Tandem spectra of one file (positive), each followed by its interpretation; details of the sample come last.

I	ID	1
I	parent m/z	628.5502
81.069 -> I=0.04 "C6H9+"
83.089 -> I=0.02
95.085 -> I=0.04
109.101 -> I=0.06 "C8H13+"
121.101 -> I=0.05
135.116 -> I=0.03
147.114 -> I=0.03
165.163 -> I=0.02
183.137 -> I=0.03
184.140 -> I=0.02
203.181 -> I=0.02
239.234 -> I=0.04
245.225 -> I=0.10 "C18H29+"
252.244 -> I=0.02
263.234 -> I=0.20
264.233 -> I=0.02
280.237 -> I=0.02
313.272 -> I=1.00 "C19H37O3+"
313.344 -> I=0.02
314.279 -> I=0.18
331.278 -> I=0.03
337.271 -> I=0.63 "C21H37O3+"
338.276 -> I=0.06
353.269 -> I=0.06
354.271 -> I=0.09
355.270 -> I=0.03
575.500 -> I=0.25 "C37H67O4+"
576.501 -> I=0.08
592.498 -> I=0.23
593.499 -> I=0.13
//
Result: Best ion formula, uncertain: C37H74NO6+. Elutes at 1071 s.

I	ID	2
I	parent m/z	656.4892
95.086 -> I=0.03
107.084 -> I=0.03
109.103 -> I=0.07
121.029 -> I=0.08 "C7H5O2+"
121.100 -> I=0.04
123.116 -> I=0.04 "C9H15+"
133.100 -> I=0.02
135.115 -> I=0.04
137.134 -> I=0.03
147.115 -> I=0.06
149.132 -> I=0.08
161.130 -> I=0.06
177.165 -> I=0.03
187.150 -> I=0.02
189.162 -> I=0.03
191.177 -> I=0.12 "C14H23+"
201.166 -> I=0.03
203.178 -> I=0.14 "C15H23+"
205.193 -> I=0.06 "C15H25+"
217.194 -> I=0.07 "C16H25+"
225.077 -> I=0.13 "C14H11NO2+•"
229.195 -> I=0.08 "C17H25+"
241.192 -> I=0.05
255.209 -> I=0.04
257.228 -> I=0.04
269.226 -> I=0.03
299.274 -> I=0.06
325.288 -> I=0.29 "C24H37+"
326.288 -> I=0.02
337.199 -> I=0.03
365.327 -> I=0.02
407.367 -> I=0.61 "C30H47+"
408.370 -> I=0.08
423.357 -> I=0.03
441.371 -> I=1.00 "C30H49O2+"
442.375 -> I=0.19
//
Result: Best ion formula, uncertain: C40H66NO6+. Confidence 0.75. Elutes at 1073 s.

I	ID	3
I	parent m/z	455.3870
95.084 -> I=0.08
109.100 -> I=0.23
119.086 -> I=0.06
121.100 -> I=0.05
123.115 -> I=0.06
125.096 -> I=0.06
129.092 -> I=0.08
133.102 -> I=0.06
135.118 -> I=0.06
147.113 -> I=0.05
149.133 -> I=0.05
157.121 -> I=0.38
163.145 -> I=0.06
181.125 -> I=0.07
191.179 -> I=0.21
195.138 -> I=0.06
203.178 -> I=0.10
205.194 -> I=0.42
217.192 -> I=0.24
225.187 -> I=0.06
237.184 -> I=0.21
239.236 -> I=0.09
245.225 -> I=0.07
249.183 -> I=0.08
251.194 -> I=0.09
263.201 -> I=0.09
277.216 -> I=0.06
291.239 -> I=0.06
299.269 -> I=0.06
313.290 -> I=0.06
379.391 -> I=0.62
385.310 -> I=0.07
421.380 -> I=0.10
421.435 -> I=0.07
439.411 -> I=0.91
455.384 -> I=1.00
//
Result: Best ion formula, uncertain: C31H51O2+. A better scan would help confirm this. Elutes at 1074 s.

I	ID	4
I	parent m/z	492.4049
145.027 -> I=0.04 "C9H5O2+"
177.054 -> I=0.84 "C10H9O3+"
178.056 -> I=0.05
195.065 -> I=1.00 "C10H11O4+"
196.068 -> I=0.06
475.379 -> I=0.61 "C30H51O4+"
476.382 -> I=0.11
//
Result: [M+NH4]+ of C30H50O4; a weak lead is icosyl (E)-3-(4-hydroxy-3-methoxyphenyl)prop-2-enoate, CCCCCCCCCCCCCCCCCCCCOC(=O)C=Cc1ccc(O)c(OC)c1 or something close to it. Likely class: Cinnamic acids and derivatives. Confidence 0.65. Elutes at 1076 s.
Candidates for C30H50O4 [M+NH4]+, with the chance of each: icosyl (E)-3-(4-hydroxy-3-methoxyphenyl)prop-2-enoate, CCCCCCCCCCCCCCCCCCCCOC(=O)C=Cc1ccc(O)c(OC)c1, p=0.65; something else, p=0.35

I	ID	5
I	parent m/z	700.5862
95.084 -> I=0.08 "C7H11+"
107.086 -> I=0.03
109.101 -> I=0.09 "C8H13+"
121.099 -> I=0.03
123.116 -> I=0.06 "C9H15+"
135.114 -> I=0.05
137.132 -> I=0.17 "C10H17+"
149.133 -> I=0.05
151.148 -> I=0.07 "C11H19+"
155.105 -> I=0.04
163.147 -> I=0.06 "C12H19+"
177.163 -> I=0.04
179.180 -> I=0.04
187.149 -> I=0.05
189.163 -> I=0.08 "C14H21+"
191.178 -> I=0.07 "C14H23+"
193.197 -> I=0.04
201.162 -> I=0.03
203.179 -> I=0.03
205.196 -> I=0.05
207.174 -> I=0.05 "C14H23O+"
217.191 -> I=0.05
229.196 -> I=0.03
255.213 -> I=0.04
257.224 -> I=0.12 "C19H29+"
269.223 -> I=0.05
283.240 -> I=0.04
287.231 -> I=0.03
407.366 -> I=0.26 "C30H47+"
408.371 -> I=0.06
424.366 -> I=0.05
425.377 -> I=1.00 "C30H49O+"
426.378 -> I=0.18
439.356 -> I=0.05 "C30H47O2+"
441.370 -> I=0.26 "C30H49O2+"
442.378 -> I=0.05
//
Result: Ion C44H78NO5+, likely [M+NH4]+ of C44H74O5; structure open. Confidence 0.81. Elutes at 1077 s.

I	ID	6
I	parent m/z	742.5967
95.084 -> I=0.09 "C7H11+"
107.085 -> I=0.07 "C8H11+"
109.100 -> I=0.13 "C8H13+"
121.100 -> I=0.15
123.116 -> I=0.07 "C9H15+"
133.102 -> I=0.06
135.116 -> I=0.06 "C10H15+"
137.131 -> I=0.08 "C10H17+"
139.073 -> I=0.09
147.118 -> I=0.08
149.132 -> I=0.08
163.146 -> I=0.07
177.163 -> I=0.07 "C13H21+"
183.138 -> I=0.14 "C11H19O2+"
191.178 -> I=0.06 "C14H23+"
203.180 -> I=0.09 "C15H23+"
205.194 -> I=0.22 "C15H25+"
207.136 -> I=0.07 "C13H19O2+"
217.193 -> I=0.09 "C16H25+"
221.153 -> I=0.07 "C14H21O2+"
231.209 -> I=0.20 "C17H27+"
235.205 -> I=0.15 "C16H27O+"
245.225 -> I=0.16 "C18H29+"
251.200 -> I=0.11 "C16H27O2+"
259.239 -> I=0.06
273.258 -> I=0.06 "C20H33+"
275.199 -> I=0.10 "C18H27O2+"
287.199 -> I=0.14 "C19H27O2+"
421.344 -> I=0.20 "C30H45O+"
439.354 -> I=1.00 "C30H47O2+"
440.358 -> I=0.17
621.481 -> I=0.10
673.559 -> I=0.10
691.564 -> I=0.16
707.555 -> I=0.06 "C46H75O5+"
742.591 -> I=0.10 "C46H80NO6+ (precursor)"
//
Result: Best ion formula, uncertain: C46H80NO6+. Confidence 0.57. Elutes at 1078 s.

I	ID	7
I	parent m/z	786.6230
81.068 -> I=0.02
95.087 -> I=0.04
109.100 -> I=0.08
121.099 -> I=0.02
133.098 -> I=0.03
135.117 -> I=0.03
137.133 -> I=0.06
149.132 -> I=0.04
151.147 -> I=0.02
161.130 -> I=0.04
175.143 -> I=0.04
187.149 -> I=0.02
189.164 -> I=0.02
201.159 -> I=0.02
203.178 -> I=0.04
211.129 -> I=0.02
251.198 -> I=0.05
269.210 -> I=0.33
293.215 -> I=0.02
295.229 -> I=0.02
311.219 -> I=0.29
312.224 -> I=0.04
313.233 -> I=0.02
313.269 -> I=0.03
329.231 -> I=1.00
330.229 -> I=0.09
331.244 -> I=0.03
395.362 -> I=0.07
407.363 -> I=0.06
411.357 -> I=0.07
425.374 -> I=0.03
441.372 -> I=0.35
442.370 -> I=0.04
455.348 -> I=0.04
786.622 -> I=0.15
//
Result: Fragments with one fitting formula: 137.133 C10H17+, 109.100 C8H13+. Elutes at 1080 s.

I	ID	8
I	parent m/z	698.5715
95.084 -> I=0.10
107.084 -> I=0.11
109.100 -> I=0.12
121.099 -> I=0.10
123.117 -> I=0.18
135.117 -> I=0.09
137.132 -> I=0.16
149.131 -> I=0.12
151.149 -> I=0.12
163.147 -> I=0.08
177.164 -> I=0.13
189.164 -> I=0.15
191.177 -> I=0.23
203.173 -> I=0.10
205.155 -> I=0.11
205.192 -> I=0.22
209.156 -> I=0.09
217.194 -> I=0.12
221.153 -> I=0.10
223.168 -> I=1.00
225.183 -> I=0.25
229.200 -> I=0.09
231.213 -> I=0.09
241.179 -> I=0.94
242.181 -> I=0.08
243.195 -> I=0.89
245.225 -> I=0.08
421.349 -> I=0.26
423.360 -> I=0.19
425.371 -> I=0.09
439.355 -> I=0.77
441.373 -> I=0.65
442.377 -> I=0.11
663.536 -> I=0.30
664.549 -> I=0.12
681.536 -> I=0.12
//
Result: Fragments with one fitting formula: 163.147 C12H19+, 137.132 C10H17+, 135.117 C10H15+, 123.117 C9H15+, 109.100 C8H13+. Elutes at 1082 s.

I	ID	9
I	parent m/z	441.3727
95.084 -> I=0.11 "C7H11+"
107.085 -> I=0.10 "C8H11+"
109.100 -> I=0.14 "C8H13+"
119.085 -> I=0.06 "C9H11+"
121.100 -> I=0.12
123.116 -> I=0.07 "C9H15+"
133.100 -> I=0.08
135.116 -> I=0.15 "C10H15+"
137.131 -> I=0.06 "C10H17+"
145.101 -> I=0.05 "C11H13+"
147.116 -> I=0.13 "C11H15+"
149.132 -> I=0.15
159.116 -> I=0.09 "C12H15+"
161.131 -> I=0.13
163.147 -> I=0.17 "C12H19+"
173.132 -> I=0.05 "C13H17+"
175.147 -> I=0.09 "C13H19+"
177.163 -> I=0.16 "C13H21+"
187.147 -> I=0.06 "C14H19+"
189.164 -> I=0.09 "C14H21+"
191.178 -> I=0.28 "C14H23+"
201.163 -> I=0.06 "C15H21+"
203.178 -> I=0.27 "C15H23+"
205.194 -> I=0.10 "C15H25+"
215.177 -> I=0.07
217.193 -> I=0.15 "C16H25+"
231.208 -> I=0.12 "C17H27+"
245.222 -> I=0.06
299.274 -> I=0.10 "C22H35+"
325.287 -> I=0.13 "C24H37+"
407.365 -> I=0.28
407.423 -> I=0.16
423.359 -> I=0.13 "C30H47O+"
425.376 -> I=0.46
425.433 -> I=0.11
441.371 -> I=1.00 "C30H49O2+ (precursor)"
//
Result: Ion formula C30H49O2+; adduct and structure open. Likely class: Prenol lipids. Confidence 1.00. Elutes at 1085 s.

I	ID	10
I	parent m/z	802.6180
95.084 -> I=0.05
109.102 -> I=0.16
117.091 -> I=0.04
121.102 -> I=0.05
123.115 -> I=0.04 "C9H15+"
133.103 -> I=0.04
135.116 -> I=0.06 "C10H15+"
137.132 -> I=0.04 "C10H17+"
149.130 -> I=0.11
159.118 -> I=0.04
163.142 -> I=0.07
175.148 -> I=0.07 "C13H19+"
177.167 -> I=0.11
187.145 -> I=0.11
189.163 -> I=0.14 "C14H21+"
191.175 -> I=0.10
201.161 -> I=0.06
203.177 -> I=0.22 "C15H23+"
211.131 -> I=0.05 "C12H19O3+"
217.195 -> I=0.09
229.198 -> I=0.07
297.260 -> I=0.04
299.274 -> I=0.07
325.286 -> I=0.20 "C24H37+"
326.292 -> I=0.05
351.308 -> I=0.04
365.318 -> I=0.05 "C27H41+"
395.369 -> I=0.05
407.365 -> I=0.63 "C30H47+"
408.370 -> I=0.09
411.360 -> I=0.05 "C29H47O+"
423.364 -> I=0.20
441.373 -> I=1.00 "C30H49O2+"
441.441 -> I=0.08 "C32H57+"
442.370 -> I=0.12
802.619 -> I=0.16 "C48H84NO8+ (precursor)"
//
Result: Best ion formula, uncertain: C48H84NO8+. Confidence 0.72. Elutes at 1088 s.

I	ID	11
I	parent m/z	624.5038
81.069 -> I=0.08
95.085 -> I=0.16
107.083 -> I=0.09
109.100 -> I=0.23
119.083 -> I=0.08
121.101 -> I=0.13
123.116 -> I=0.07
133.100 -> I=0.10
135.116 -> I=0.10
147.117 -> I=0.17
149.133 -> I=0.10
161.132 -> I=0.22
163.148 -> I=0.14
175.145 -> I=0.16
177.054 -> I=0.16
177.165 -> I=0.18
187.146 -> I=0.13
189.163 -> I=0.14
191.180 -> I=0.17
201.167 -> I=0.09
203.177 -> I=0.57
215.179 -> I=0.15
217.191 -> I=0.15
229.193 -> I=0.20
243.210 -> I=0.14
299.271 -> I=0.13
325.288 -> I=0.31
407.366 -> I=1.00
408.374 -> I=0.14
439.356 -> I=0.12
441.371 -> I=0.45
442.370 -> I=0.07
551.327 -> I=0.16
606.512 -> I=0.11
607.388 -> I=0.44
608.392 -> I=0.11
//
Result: Fragments with one fitting formula: 163.148 C12H19+, 135.116 C10H15+, 123.116 C9H15+, 109.100 C8H13+, 95.085 C7H11+, 81.069 C6H9+. Elutes at 1088 s.

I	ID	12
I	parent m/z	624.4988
95.086 -> I=0.08 "C7H11+"
107.086 -> I=0.10
109.101 -> I=0.21 "C8H13+"
119.085 -> I=0.08 "C9H11+"
121.098 -> I=0.07
123.116 -> I=0.06 "C9H15+"
133.100 -> I=0.07
135.116 -> I=0.12 "C10H15+"
147.114 -> I=0.09
149.132 -> I=0.15
159.118 -> I=0.06
161.132 -> I=0.15
163.147 -> I=0.13 "C12H19+"
173.131 -> I=0.07 "C13H17+"
175.148 -> I=0.11 "C13H19+"
177.055 -> I=0.13 "C10H9O3+"
177.163 -> I=0.12 "C13H21+"
187.149 -> I=0.14
189.163 -> I=0.16 "C14H21+"
191.178 -> I=0.12 "C14H23+"
199.095 -> I=0.05 "C10H15O4+"
201.162 -> I=0.08 "C15H21+"
203.178 -> I=0.41 "C15H23+"
205.194 -> I=0.06 "C15H25+"
215.177 -> I=0.10 "C16H23+"
217.194 -> I=0.15 "C16H25+"
229.193 -> I=0.14 "C17H25+"
231.208 -> I=0.05
243.209 -> I=0.07 "C18H27+"
269.226 -> I=0.05 "C20H29+"
299.273 -> I=0.07 "C22H35+"
325.288 -> I=0.25 "C24H37+"
407.366 -> I=1.00 "C30H47+"
408.367 -> I=0.17
439.358 -> I=0.05
441.372 -> I=0.38 "C30H49O2+"
//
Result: Ion C40H66NO4+, likely [M+NH4]+ of C40H62O4; structure open. Confidence 0.86. Elutes at 1090 s.

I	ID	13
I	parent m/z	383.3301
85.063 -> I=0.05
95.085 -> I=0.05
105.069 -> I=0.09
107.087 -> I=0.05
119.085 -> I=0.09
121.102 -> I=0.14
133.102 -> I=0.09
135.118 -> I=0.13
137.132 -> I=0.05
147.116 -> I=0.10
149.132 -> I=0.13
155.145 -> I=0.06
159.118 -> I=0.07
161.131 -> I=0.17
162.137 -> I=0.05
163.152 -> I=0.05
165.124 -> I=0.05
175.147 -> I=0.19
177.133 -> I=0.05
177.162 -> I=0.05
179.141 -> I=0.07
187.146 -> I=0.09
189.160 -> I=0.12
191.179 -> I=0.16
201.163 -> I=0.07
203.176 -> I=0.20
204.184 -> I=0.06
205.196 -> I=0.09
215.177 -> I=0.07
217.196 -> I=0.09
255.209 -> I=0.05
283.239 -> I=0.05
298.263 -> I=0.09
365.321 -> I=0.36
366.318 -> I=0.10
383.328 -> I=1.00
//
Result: Best ion formula, uncertain: C27H43O+. A better scan would help confirm this. Elutes at 1092 s.

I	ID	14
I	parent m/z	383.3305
79.055 -> I=0.04 "C6H7+"
95.085 -> I=0.14 "C7H11+"
105.070 -> I=0.07 "C8H9+"
107.085 -> I=0.08 "C8H11+"
109.102 -> I=0.14
119.085 -> I=0.09 "C9H11+"
121.102 -> I=0.09
133.100 -> I=0.04
135.116 -> I=0.04 "C10H15+"
137.134 -> I=0.05
147.116 -> I=0.12 "C11H15+"
149.129 -> I=0.22
159.116 -> I=0.12 "C12H15+"
161.130 -> I=0.40
163.145 -> I=0.05
173.132 -> I=0.05 "C13H17+"
175.147 -> I=0.27 "C13H19+"
177.163 -> I=0.05 "C13H21+"
179.146 -> I=0.04
187.148 -> I=0.06 "C14H19+"
189.164 -> I=0.14 "C14H21+"
191.176 -> I=0.18
199.146 -> I=0.05 "C15H19+"
201.166 -> I=0.08
203.179 -> I=0.30 "C15H23+"
205.192 -> I=0.07
217.196 -> I=0.10
229.194 -> I=0.06 "C17H25+"
233.182 -> I=0.05
241.199 -> I=0.04
255.209 -> I=0.04 "C19H27+"
269.222 -> I=0.05
301.244 -> I=0.04
365.320 -> I=0.39 "C27H41+"
366.324 -> I=0.05
383.328 -> I=1.00 "C27H43O+ (precursor)"
//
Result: Ion formula C27H43O+; adduct and structure open. Confidence 0.99. Elutes at 1096 s.

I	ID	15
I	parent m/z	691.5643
95.084 -> I=0.10 "C7H11+"
109.100 -> I=0.20 "C8H13+"
121.100 -> I=0.22
123.115 -> I=0.16
133.099 -> I=0.10
135.117 -> I=0.10 "C10H15+"
147.115 -> I=0.16
149.136 -> I=0.11
153.096 -> I=0.09
161.135 -> I=0.09
163.146 -> I=0.12
175.139 -> I=0.10
177.164 -> I=0.09
187.147 -> I=0.09 "C14H19+"
191.179 -> I=0.09 "C14H23+"
203.180 -> I=0.08 "C15H23+"
205.195 -> I=0.34 "C15H25+"
217.194 -> I=0.27 "C16H25+"
219.208 -> I=0.09
229.196 -> I=0.13
231.208 -> I=0.19
235.203 -> I=0.69 "C16H27O+"
245.226 -> I=0.25 "C18H29+"
251.202 -> I=0.08
261.188 -> I=0.13
269.193 -> I=0.11
273.259 -> I=0.18
275.194 -> I=0.10
287.196 -> I=0.21
301.211 -> I=0.09
311.269 -> I=0.08
421.349 -> I=0.11
439.354 -> I=1.00 "C30H47O2+"
440.364 -> I=0.20 "C30H48O2+•"
673.552 -> I=0.18 "C46H73O3+"
691.569 -> I=0.24 "C46H75O4+ (precursor)"
//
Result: Best ion formula, uncertain: C46H75O4+. Confidence 0.57. Elutes at 1097 s.

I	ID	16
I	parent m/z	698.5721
119.085 -> I=0.16 "C9H11+"
133.102 -> I=0.27
177.163 -> I=0.31 "C13H21+"
187.146 -> I=0.25 "C14H19+"
189.162 -> I=0.28 "C14H21+"
191.140 -> I=0.18
191.178 -> I=0.45 "C14H23+"
201.162 -> I=0.18 "C15H21+"
203.178 -> I=0.19 "C15H23+"
205.195 -> I=0.34 "C15H25+"
207.173 -> I=0.51 "C14H23O+"
209.154 -> I=0.28
217.193 -> I=0.27 "C16H25+"
223.169 -> I=0.32 "C14H23O2+"
225.184 -> I=0.20 "C14H25O2+"
229.156 -> I=0.63
233.189 -> I=0.48 "C16H25O+"
237.146 -> I=0.39 "C14H21O3+"
241.177 -> I=0.57 "C14H25O3+"
243.199 -> I=0.23
247.169 -> I=0.68 "C16H23O2+"
255.157 -> I=0.34 "C14H23O4+"
273.171 -> I=0.39 "C17H23NO2+•"
407.366 -> I=0.22 "C30H47+"
409.384 -> I=0.45
423.364 -> I=0.56
424.365 -> I=0.17
425.374 -> I=0.32 "C30H49O+"
435.322 -> I=1.00
436.327 -> I=0.18
439.345 -> I=0.20
441.369 -> I=0.39 "C30H49O2+"
453.334 -> I=1.00 "C30H45O3+"
647.533 -> I=0.36
663.533 -> I=0.89 "C44H71O4+"
681.545 -> I=0.56 "C44H73O5+"
//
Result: Best ion formula, uncertain: C44H76NO5+. Confidence 0.57. Elutes at 1099 s.

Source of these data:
Sample origin: Euphorbia myrsinites
Acquired on: Maxis II q-TOF
Preparation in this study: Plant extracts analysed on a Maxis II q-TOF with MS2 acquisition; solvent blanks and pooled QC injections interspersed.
Data set: Various plant parts
